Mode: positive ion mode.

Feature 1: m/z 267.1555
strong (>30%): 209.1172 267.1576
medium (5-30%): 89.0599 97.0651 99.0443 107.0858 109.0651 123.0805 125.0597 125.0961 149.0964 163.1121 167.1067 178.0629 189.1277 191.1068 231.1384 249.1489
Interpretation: Small ions: 125.0961 C8H13O+, 99.0443 C5H7O2+, 97.0651 C6H9O+, 89.0599 C4H9O2+. Often a marker: 89.0599 (polyethylene glycol unit); isomers are possible. Retention 2.4 min.

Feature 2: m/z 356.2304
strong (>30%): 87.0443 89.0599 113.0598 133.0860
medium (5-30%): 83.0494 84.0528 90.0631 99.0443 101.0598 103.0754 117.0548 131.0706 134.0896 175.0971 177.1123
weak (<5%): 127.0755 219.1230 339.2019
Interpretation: Ion C15H34NO8+, likely [M+NH4]+ of C15H30O8; structure open. Retention 2.7 min.
Peak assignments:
- 83.0494 C5H7O+
- 87.0443 C4H7O2+
- 89.0599 C4H9O2+
- 99.0443 C5H7O2+
- 101.0598 C5H9O2+
- 103.0754 C5H11O2+
- 113.0598 C6H9O2+
- 117.0548 C5H9O3+
- 127.0755 C7H11O2+
- 131.0706 C6H11O3+
- 133.0860 C6H13O3+
- 175.0971 C8H15O4+ (loss of C7H19NO4)
- 177.1123 C8H17O4+ (loss of C7H17NO4)
- 339.2019 C15H31O8+ (loss of NH3)
Chance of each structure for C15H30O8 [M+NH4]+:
- 0.40 COCCOCCOCCOCCOCCOCCC(=O)OC
- 0.04 COCCOCCOCCOCCOCCOCCOCC=O
- 0.56 none of these

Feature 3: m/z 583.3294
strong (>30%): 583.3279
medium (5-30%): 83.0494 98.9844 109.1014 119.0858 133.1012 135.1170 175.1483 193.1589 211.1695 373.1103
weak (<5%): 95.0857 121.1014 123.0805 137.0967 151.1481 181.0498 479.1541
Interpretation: Tentative composition C25H52NaO13+. Another ion of the same compound would help confirm this. Retention 3.1 min.
Peak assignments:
- 83.0494 C5H7O+
- 95.0857 C7H11+
- 109.1014 C8H13+
- 119.0858 C9H11+
- 121.1014 C9H13+
- 123.0805 C8H11O+
- 133.1012 C10H13+
- 135.1170 C10H15+
- 137.0967 C9H13O+
- 151.1481 C11H19+
- 175.1483 C13H19+
- 181.0498 C9H9O4+
- 193.1589 C13H21O+
- 211.1695 C13H23O2+
- 583.3279 C25H52NaO13+ (precursor)

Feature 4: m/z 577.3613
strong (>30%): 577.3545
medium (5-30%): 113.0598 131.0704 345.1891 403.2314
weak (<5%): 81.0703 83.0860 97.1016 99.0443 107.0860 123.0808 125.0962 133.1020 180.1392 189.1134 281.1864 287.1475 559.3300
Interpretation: Tentative composition C28H51N2O10+. The selected precursor is its M+2 isotope peak. Retention 4.4 min.

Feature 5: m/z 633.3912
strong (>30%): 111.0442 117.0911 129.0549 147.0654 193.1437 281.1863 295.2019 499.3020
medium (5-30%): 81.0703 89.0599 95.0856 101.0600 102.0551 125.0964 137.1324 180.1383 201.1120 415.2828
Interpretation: Small ions: 147.0654 C6H11O4+, 137.1324 C10H17+, 129.0549 C6H9O3+, 125.0964 C8H13O+, 117.0911 C6H13O2+, 111.0442 C6H7O2+, 102.0551 C4H8NO2+, 101.0600 C5H9O2+, 95.0856 C7H11+, 89.0599 C4H9O2+, 81.0703 C6H9+. Often a marker: 89.0599 (polyethylene glycol unit); isomers are possible. Formula candidates: C38H53N2O6+ 0.29. Retention 4.9 min.

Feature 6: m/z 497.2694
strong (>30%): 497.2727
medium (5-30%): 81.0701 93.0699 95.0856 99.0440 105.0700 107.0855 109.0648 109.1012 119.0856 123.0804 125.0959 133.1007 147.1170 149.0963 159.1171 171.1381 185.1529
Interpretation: Formula candidates: C33H37O4+ 0.77. Under C33H37O4+: peaks explained: 171.1381 C10H19O2+, 159.1171 C12H15+, 149.0963 C10H13O+, 147.1170 C11H15+, 133.1007 C10H13+, 125.0959 C8H13O+, 123.0804 C8H11O+, 119.0856 C9H11+, 109.1012 C8H13+, 109.0648 C7H9O+, 107.0855 C8H11+, 105.0700 C8H9+, 99.0440 C5H7O2+, 95.0856 C7H11+, 93.0699 C7H9+, 81.0701 C6H9+. Retention 4.9 min.

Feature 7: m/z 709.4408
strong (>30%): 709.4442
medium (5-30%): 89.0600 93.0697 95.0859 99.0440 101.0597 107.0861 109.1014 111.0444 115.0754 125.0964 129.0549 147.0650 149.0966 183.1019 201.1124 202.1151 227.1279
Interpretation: Small ions: 149.0966 C10H13O+, 129.0549 C6H9O3+, 125.0964 C8H13O+, 115.0754 C6H11O2+, 111.0444 C6H7O2+, 109.1014 C8H13+, 107.0861 C8H11+, 101.0597 C5H9O2+, 99.0440 C5H7O2+, 95.0859 C7H11+, 93.0697 C7H9+, 89.0600 C4H9O2+. Often a marker: 89.0600 (polyethylene glycol unit); isomers are possible. Retention 5.1 min.

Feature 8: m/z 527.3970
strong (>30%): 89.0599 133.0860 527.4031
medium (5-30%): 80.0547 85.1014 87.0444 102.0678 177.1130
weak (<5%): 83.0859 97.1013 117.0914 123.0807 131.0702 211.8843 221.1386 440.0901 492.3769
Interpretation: Small ions: 133.0860 C6H13O3+, 131.0702 C6H11O3+, 117.0914 C6H13O2+, 89.0599 C4H9O2+, 87.0444 C4H7O2+, 85.1014 C6H13+. Often a marker: 133.0860 (polyethylene glycol unit), 89.0599 (polyethylene glycol unit); isomers are possible. Formula candidates: C30H55O7+ 0.29. Retention 8.1 min.

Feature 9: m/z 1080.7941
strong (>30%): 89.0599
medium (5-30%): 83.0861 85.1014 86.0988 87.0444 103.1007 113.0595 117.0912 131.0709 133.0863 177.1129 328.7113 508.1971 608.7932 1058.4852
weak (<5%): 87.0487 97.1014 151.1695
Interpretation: Tentatively CCCCCCCCCCCCCCCCCCOCCOCCOCCOCCOCCOCCOCCOCCOCCOCCOCCOCCOCCOCCOCCOCCOCCOCCO or a related isomer (C54H110O19, [M+NH4]+). Retention 8.2 min.
Peak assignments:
- 83.0861 C6H11+
- 85.1014 C6H13+
- 87.0444 C4H7O2+
- 89.0599 C4H9O2+
- 97.1014 C7H13+
- 113.0595 C6H9O2+
- 117.0912 C6H13O2+
- 131.0709 C6H11O3+
- 133.0863 C6H13O3+
- 177.1129 C8H17O4+
Chance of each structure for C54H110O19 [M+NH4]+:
- 0.45 CCCCCCCCCCCCCCCCCCOCCOCCOCCOCCOCCOCCOCCOCCOCCOCCOCCOCCOCCOCCOCCOCCOCCOCCO
- 0.55 none of these

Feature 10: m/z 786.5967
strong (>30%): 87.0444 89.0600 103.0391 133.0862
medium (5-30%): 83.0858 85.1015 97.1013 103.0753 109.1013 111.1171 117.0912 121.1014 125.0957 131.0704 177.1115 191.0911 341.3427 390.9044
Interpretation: Tentatively CCCCCCCCCCCCCCCCCCOCCOCCOCCOCCOCCOCCOCCOCCOCCOCCOCC(=O)O or a related isomer (C40H80O13, [M+NH4]+). Retention 8.3 min.
Peak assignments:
- 83.0858 C6H11+
- 85.1015 C6H13+
- 87.0444 C4H7O2+
- 89.0600 C4H9O2+
- 97.1013 C7H13+
- 103.0391 C4H7O3+
- 103.0753 C5H11O2+
- 109.1013 C8H13+
- 111.1171 C8H15+
- 117.0912 C6H13O2+
- 121.1014 C9H13+
- 125.0957 C8H13O+
- 131.0704 C6H11O3+
- 133.0862 C6H13O3+
- 177.1115 C8H17O4+
- 191.0911 C8H15O5+
- 341.3427 C22H45O2+
Chance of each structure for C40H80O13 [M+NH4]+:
- 0.41 CCCCCCCCCCCCCCCCCCOCCOCCOCCOCCOCCOCCOCCOCCOCCOCCOCC(=O)O
- 0.59 none of these

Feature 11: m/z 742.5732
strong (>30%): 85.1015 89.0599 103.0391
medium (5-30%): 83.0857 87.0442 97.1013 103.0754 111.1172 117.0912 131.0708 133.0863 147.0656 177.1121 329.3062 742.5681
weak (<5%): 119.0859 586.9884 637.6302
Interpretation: Tentatively CCCCCCCCCCCCCCCCCCOCCOCCOCCOCCOCCOCCOCCOCCOCCOCC(=O)O or a related isomer (C38H76O12, [M+NH4]+). Class: Carboxylic acids and derivatives. Retention 8.3 min.
Peak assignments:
- 83.0857 C6H11+
- 85.1015 C6H13+
- 87.0442 C4H7O2+
- 89.0599 C4H9O2+
- 97.1013 C7H13+
- 103.0391 C4H7O3+
- 103.0754 C5H11O2+
- 111.1172 C8H15+
- 117.0912 C6H13O2+
- 119.0859 C9H11+
- 131.0708 C6H11O3+
- 133.0863 C6H13O3+
- 147.0656 C6H11O4+
- 177.1121 C8H17O4+
- 329.3062 C20H41O3+
- 742.5681 C38H80NO12+ (precursor)
Chance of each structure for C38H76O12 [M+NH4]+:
- 0.54 CCCCCCCCCCCCCCCCCCOCCOCCOCCOCCOCCOCCOCCOCCOCCOCC(=O)O
- 0.46 none of these

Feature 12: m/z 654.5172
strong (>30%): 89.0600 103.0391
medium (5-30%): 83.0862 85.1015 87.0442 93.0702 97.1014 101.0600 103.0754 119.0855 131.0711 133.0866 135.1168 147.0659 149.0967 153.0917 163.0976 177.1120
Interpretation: Tentatively CCCCCCCCCCCCCCCCCCOCCOCCOCCOCCOCCOCCOCCOCC(=O)O or a related isomer (C34H68O10, [M+NH4]+). Class: Carboxylic acids and derivatives. Retention 8.3 min.
Peak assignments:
- 83.0862 C6H11+
- 85.1015 C6H13+
- 87.0442 C4H7O2+
- 93.0702 C7H9+
- 97.1014 C7H13+
- 101.0600 C5H9O2+
- 103.0391 C4H7O3+
- 103.0754 C5H11O2+
- 119.0855 C9H11+
- 131.0711 C6H11O3+
- 135.1168 C10H15+
- 147.0659 C6H11O4+
- 149.0967 C10H13O+
- 153.0917 C9H13O2+
- 163.0976 C7H15O4+
Chance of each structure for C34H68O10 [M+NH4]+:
- 0.67 CCCCCCCCCCCCCCCCCCOCCOCCOCCOCCOCCOCCOCCOCC(=O)O
- 0.33 none of these

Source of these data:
Source given for the study: Homo sapiens
MS platform: Q Exactive
Preparation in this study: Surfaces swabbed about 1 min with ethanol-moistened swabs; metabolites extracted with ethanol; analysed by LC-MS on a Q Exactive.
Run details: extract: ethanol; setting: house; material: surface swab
Data set: Homechem LCMS data
